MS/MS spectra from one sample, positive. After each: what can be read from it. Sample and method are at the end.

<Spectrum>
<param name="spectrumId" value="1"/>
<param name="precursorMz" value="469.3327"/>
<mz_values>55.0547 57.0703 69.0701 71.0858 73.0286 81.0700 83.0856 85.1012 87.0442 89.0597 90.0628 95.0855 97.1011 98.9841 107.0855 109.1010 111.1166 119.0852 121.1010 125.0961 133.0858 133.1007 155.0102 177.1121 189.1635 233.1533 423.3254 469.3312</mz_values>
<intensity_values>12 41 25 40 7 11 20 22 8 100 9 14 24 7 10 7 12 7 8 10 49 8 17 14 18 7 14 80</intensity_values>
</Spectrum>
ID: Low-mass fragments fit 133.1007 C10H13+, 133.0858 C6H13O3+, 125.0961 C8H13O+, 121.1010 C9H13+, 119.0852 C9H11+, 111.1166 C8H15+, 109.1010 C8H13+, 107.0855 C8H11+, 97.1011 C7H13+, 95.0855 C7H11+, 89.0597 C4H9O2+, 87.0442 C4H7O2+, 85.1012 C6H13+, 83.0856 C6H11+, 81.0700 C6H9+, 73.0286 C3H5O2+, 71.0858 C5H11+, 69.0701 C5H9+, 57.0703 C4H9+, 55.0547 C4H7+. Often a marker: 133.0858 (polyethylene glycol unit), 89.0597 (polyethylene glycol unit); isomers are possible. It comes off at 6.8 min.

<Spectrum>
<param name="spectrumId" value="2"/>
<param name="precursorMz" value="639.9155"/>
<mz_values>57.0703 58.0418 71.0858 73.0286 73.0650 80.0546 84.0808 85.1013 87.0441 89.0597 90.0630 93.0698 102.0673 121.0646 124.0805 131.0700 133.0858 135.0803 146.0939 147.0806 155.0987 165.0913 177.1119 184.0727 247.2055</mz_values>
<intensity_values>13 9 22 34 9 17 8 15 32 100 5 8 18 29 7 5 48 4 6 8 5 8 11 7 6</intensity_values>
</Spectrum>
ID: Low-mass fragments fit 165.0913 C10H13O2+, 133.0858 C6H13O3+, 121.0646 C8H9O+, 93.0698 C7H9+, 89.0597 C4H9O2+, 87.0441 C4H7O2+, 85.1013 C6H13+, 84.0808 C5H10N+, 73.0650 C4H9O+, 73.0286 C3H5O2+, 71.0858 C5H11+. Often a marker: 133.0858 (polyethylene glycol unit), 89.0597 (polyethylene glycol unit); isomers are possible. It comes off at 6.7 min.

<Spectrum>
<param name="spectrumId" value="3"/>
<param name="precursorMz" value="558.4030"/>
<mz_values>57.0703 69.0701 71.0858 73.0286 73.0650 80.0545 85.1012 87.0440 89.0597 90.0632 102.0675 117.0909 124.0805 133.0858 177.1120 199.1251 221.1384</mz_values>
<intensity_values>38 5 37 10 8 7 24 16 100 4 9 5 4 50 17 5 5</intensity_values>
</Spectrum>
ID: Low-mass fragments fit 133.0858 C6H13O3+, 89.0597 C4H9O2+, 87.0440 C4H7O2+, 85.1012 C6H13+, 73.0650 C4H9O+, 73.0286 C3H5O2+, 71.0858 C5H11+, 69.0701 C5H9+, 57.0703 C4H9+. Often a marker: 133.0858 (polyethylene glycol unit), 89.0597 (polyethylene glycol unit); isomers are possible. It comes off at 6.8 min.

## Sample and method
Source given for the study: environmental samples
Instrument: Q Exactive
Method: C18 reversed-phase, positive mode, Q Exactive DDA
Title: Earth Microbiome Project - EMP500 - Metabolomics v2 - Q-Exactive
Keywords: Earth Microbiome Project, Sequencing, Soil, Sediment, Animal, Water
